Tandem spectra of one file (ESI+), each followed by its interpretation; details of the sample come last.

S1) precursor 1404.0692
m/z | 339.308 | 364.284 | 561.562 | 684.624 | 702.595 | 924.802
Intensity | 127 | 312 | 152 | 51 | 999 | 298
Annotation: Tentative composition C78H153N2O14P2+. This ion alone may not settle the call. Some main peaks are unassigned, so the spectrum may be mixed. Eluted at 57.8 min.

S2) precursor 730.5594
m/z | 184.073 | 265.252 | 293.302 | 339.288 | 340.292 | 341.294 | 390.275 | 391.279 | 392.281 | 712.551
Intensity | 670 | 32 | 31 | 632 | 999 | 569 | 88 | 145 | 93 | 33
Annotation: Tentative composition C41H79NO7P+. The selected precursor is its M+2 isotope peak. (p = 0.63). Eluted at 58.0 min.

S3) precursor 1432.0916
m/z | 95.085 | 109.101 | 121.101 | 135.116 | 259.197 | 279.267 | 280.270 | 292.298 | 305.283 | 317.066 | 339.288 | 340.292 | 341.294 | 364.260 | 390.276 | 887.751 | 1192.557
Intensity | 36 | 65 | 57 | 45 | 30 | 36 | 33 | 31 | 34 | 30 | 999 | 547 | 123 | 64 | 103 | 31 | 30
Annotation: Low-mass fragments fit 121.101 C9H13+, 109.101 C8H13+. Eluted at 58.0 min.

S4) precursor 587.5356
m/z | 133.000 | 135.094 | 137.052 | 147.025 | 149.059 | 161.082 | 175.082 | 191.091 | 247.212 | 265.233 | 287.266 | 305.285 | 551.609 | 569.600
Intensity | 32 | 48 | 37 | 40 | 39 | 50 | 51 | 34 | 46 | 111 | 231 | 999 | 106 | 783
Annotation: Tentative composition C39H71O3+. A better scan would help confirm this. Eluted at 58.1 min.

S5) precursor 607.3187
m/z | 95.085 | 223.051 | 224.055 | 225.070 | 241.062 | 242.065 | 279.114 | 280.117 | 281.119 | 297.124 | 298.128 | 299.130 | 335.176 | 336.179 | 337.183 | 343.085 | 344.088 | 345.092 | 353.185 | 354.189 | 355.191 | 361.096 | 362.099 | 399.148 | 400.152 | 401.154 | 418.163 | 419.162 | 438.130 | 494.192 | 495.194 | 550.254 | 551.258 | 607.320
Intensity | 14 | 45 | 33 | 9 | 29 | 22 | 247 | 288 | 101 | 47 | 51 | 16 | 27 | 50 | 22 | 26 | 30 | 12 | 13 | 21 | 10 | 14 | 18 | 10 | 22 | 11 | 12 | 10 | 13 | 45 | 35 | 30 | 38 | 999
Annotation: Tentative composition C33H51O6P2+. The selected precursor is its M+2 isotope peak. Eluted at 58.1 min.

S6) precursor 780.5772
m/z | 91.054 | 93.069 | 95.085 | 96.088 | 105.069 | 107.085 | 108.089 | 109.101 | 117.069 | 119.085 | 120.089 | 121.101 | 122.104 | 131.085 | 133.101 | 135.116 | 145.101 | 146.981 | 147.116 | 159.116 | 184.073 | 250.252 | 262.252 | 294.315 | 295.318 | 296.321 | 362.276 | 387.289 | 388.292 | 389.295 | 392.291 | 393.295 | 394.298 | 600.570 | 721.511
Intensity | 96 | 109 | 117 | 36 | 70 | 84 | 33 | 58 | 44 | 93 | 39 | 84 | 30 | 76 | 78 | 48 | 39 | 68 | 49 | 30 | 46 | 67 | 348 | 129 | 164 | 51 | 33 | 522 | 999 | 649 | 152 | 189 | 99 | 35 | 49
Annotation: Tentative composition C45H81NO7P+. The selected precursor is its M+2 isotope peak. (p = 0.77). Eluted at 58.5 min.

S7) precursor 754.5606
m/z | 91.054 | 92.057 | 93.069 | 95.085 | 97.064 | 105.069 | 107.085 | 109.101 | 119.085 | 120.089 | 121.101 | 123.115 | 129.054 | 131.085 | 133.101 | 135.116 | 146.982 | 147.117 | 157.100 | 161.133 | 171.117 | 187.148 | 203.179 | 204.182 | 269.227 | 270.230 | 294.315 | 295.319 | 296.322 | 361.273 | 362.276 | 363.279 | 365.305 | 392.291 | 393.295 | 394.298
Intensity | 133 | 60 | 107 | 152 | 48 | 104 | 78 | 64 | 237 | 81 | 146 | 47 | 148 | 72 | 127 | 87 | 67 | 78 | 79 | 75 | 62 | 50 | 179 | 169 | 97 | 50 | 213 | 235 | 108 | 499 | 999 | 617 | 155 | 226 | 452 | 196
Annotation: Low-mass fragments fit 171.117 C13H15+, 161.133 C12H17+, 157.100 C12H13+, 147.117 C11H15+, 135.116 C10H15+, 133.101 C10H13+, 131.085 C10H11+, 129.054 C6H9O3+, 121.101 C9H13+, 119.085 C9H11+, 109.101 C8H13+, 107.085 C8H11+, 105.069 C8H9+, 95.085 C7H11+, 93.069 C7H9+, 91.054 C7H7+. Eluted at 58.5 min.

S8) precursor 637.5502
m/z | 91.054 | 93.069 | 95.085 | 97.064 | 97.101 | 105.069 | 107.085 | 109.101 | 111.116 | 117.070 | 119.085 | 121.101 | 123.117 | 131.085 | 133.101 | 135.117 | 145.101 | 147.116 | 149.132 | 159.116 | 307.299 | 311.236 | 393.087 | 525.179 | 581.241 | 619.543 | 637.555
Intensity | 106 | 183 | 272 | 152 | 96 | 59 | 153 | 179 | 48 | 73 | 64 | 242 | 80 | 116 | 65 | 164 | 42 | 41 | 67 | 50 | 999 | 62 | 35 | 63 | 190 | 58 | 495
label | C7H7+ | C7H9+ | C7H11+ | C6H9O+ | C7H13+ | C8H9+ | C8H11+ | C8H13+ | C8H15+ | C9H9+ | C9H11+ | C9H13+ | C9H15+ | C10H11+ | C10H13+ | C10H15+ | C11H13+ | C11H15+ | C11H17+ | C12H15+ | C21H39O+ | C22H31O+ | - | - | - | C43H71O2+ (loss of H2O) | C43H73O3+ (precursor)
Annotation: Tentative composition C43H73O3+. Eluted at 58.6 min.

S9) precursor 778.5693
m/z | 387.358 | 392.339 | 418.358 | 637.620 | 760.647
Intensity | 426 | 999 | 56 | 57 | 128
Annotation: Ion formula C45H81NO7P+; adduct and structure open. Class: Glycerophospholipids. A better scan would help confirm this. (p = 0.98). Eluted at 58.7 min.

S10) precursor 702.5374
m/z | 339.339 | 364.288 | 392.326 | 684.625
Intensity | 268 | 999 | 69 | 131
label | - | - | C21H47NO3P+ | -
Annotation: A weak lead: PE 34:0, C39H78NO8P, [M+H-H2O]+. (p = 0.63). Eluted at 58.7 min.

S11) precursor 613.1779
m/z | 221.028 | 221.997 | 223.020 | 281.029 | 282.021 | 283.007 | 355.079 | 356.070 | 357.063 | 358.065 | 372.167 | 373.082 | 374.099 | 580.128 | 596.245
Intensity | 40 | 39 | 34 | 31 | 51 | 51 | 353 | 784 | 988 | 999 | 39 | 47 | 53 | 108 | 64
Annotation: Tentative formulas, best first: C33H29N2O10+, score 0.10. Eluted at 58.8 min.

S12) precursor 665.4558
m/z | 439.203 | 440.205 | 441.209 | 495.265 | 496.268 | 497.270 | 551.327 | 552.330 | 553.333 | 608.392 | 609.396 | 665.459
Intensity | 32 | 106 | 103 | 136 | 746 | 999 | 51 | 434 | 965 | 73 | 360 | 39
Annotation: Tentative composition C42H64O4P+. The selected precursor is its M+2 isotope peak. Eluted at 58.8 min.

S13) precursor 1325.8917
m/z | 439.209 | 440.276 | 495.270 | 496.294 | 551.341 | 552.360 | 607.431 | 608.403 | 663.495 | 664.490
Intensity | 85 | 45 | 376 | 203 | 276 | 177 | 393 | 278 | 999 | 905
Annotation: Tentative composition C84H127O8P2+. This ion alone may not settle the call. Some main peaks are unassigned, so the spectrum may be mixed. Eluted at 58.9 min.

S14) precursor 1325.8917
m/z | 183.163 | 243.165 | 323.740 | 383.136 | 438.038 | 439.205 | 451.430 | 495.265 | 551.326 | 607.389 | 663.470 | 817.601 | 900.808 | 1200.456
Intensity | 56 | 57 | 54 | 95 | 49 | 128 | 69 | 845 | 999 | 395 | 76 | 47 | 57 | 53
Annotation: Tentative composition C84H127O8P2+. This ion alone may not settle the call. Some main peaks are unassigned, so the spectrum may be mixed. Eluted at 58.9 min.

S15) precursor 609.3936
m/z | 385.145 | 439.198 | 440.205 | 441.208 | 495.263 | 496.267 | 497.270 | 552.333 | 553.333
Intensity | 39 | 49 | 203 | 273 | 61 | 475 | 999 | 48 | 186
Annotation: Tentative composition C38H56O4P+. The selected precursor is its M+2 isotope peak. Eluted at 59.0 min.

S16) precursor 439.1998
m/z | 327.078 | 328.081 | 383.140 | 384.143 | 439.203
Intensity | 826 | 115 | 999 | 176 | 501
label | C18H16O4P+ | - | C22H24O4P+ (loss of C4H8) | - | C26H32O4P+ (precursor)
Annotation: Ion C26H32O4P+, likely [M+H]+ of C26H31O4P; structure open. (p = 0.78). Eluted at 59.0 min.
Ranked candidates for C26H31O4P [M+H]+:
30% bis(4-tert-butylphenyl) phenyl phosphate, CC(C)(C)c1ccc(OP(=O)(Oc2ccccc2)Oc2ccc(C(C)(C)C)cc2)cc1
12% bis(2-tert-butylphenyl) phenyl phosphate, CC(C)(C)c1ccccc1OP(=O)(Oc1ccccc1)Oc1ccccc1C(C)(C)C
3% (2,4-ditert-butylphenyl) diphenyl phosphate, CC(C)(C)c1ccc(OP(=O)(Oc2ccccc2)Oc2ccccc2)c(C(C)(C)C)c1
55% something else

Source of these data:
Organism: Homo sapiens
Instrument: LTQ Orbitrap Velos
Time: 18 hours
Method: lipidomics, positive mode
Treatment: mock infection
Material: Calu-3 2B4 cells
Data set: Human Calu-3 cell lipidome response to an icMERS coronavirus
